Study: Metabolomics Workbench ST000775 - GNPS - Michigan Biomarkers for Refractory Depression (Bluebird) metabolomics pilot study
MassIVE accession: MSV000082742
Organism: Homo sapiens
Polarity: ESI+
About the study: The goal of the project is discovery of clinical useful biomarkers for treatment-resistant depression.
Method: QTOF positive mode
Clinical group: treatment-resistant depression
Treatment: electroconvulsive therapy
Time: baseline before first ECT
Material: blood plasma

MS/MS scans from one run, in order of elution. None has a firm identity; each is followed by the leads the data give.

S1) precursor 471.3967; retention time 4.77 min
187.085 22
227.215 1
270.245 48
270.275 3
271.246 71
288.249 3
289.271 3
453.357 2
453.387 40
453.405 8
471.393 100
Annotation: Candidate ion formulas, none certain: C27H55N2O2S+ (score 0.10, explains 63%). Mass differences fit H2O to 453.387.

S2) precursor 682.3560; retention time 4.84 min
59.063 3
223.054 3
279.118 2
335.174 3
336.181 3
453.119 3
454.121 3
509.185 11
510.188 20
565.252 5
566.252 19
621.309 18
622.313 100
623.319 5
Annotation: Candidate ion formulas, none certain: C38H52NO10+ (score 0.18, explains 85%).

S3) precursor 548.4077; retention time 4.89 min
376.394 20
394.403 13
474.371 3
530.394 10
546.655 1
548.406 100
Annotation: Candidate ion formulas, none certain: C29H59NO6P+ (score 0.87, explains 93%); C31H54N3O5+ (score 0.09, explains 93%). If right, neutral C29H58NO6P, [M+H]+. If C29H59NO6P+: fragments: 530.394 C29H57NO5P+, 474.371 C26H53NO4P+, 394.403 C26H52NO+, 376.394 C26H50N+.

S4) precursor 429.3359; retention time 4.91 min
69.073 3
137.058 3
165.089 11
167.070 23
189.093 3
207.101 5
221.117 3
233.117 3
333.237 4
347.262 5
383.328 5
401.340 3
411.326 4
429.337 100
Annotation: Likely formula C28H44O3 ([M+H]+, ion C28H45O3+). (p = 0.82).
Peak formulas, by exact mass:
  167.070: C9H11O3+
  207.101: C12H15O3+
  221.117: C13H17O3+
  233.117: C14H17O3+
  401.340: C27H45O2+
  411.326: C28H43O2+
  429.337: C28H45O3+ precursor

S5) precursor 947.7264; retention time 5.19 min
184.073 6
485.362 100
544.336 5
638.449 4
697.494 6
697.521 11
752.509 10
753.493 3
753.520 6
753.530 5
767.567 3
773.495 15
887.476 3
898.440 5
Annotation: Ion formula probably C58H100NaO8+. This ion alone may not settle the call. (p = 0.71)

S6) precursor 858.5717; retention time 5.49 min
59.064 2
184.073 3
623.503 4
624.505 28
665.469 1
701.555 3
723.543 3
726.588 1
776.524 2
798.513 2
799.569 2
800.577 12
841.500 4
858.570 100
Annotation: Ion formula probably C50H76N5O7+. This ion alone may not settle the call. (p = 0.56).
Peak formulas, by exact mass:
  184.073: C7H10N3O3+
  776.524: C46H70N3O7+
  798.513: C47H68N5O6+
  799.569: C49H75N4O5+
  858.570: C50H76N5O7+ precursor

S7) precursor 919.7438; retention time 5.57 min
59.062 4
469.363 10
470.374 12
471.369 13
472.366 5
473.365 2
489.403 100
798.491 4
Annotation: A weak lead: PS O-45:1, C51H100NO9P, [M+NH4]+. (p = 0.50).
Peak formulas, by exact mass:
  470.374: C27H53NO3P+
  472.366: C26H50NO6+

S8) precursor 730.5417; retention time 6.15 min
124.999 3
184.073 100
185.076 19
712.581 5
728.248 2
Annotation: Ion formula probably C40H77NO8P+. Likely class: Glycerophospholipids. (p = 0.77).
Peak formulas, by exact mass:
  184.073: C5H15NO4P+

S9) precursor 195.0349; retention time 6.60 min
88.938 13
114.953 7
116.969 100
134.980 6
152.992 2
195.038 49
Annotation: Reads as inorganic or metal-containing ion. (p = 0.80)

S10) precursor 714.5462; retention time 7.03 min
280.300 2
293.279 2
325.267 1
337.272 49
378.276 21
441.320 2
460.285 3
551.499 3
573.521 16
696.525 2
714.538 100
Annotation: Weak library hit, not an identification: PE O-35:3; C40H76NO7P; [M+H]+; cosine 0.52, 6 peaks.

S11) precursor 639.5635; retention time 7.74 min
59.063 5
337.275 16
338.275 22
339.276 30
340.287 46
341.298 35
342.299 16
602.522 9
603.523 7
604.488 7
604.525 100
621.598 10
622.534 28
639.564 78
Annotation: Ion formula probably C38H75N2O5+. This ion alone may not settle the call.

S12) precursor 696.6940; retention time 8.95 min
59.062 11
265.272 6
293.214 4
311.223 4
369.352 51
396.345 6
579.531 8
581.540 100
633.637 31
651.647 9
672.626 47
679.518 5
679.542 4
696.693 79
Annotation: Reads as inorganic or metal-containing ion. (p = 0.80)

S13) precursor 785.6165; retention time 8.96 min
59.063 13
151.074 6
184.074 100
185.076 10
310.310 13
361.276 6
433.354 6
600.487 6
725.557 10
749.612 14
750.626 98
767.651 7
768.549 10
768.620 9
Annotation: A weak lead: SM 39:3;O3, C44H85N2O7P, [M+H]+.

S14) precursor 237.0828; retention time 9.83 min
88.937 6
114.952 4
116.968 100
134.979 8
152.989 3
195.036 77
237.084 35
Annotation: Likely calcium adduct ion: CaC8H21O3S+. (p = 0.93)

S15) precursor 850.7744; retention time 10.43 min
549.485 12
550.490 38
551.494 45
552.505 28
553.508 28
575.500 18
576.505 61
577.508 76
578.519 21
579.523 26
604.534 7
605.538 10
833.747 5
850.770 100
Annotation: Composition C53H102NO6+; not identified further. Likely class: Glycerolipids. The selected precursor is its M+2 isotope peak. (p = 0.96)
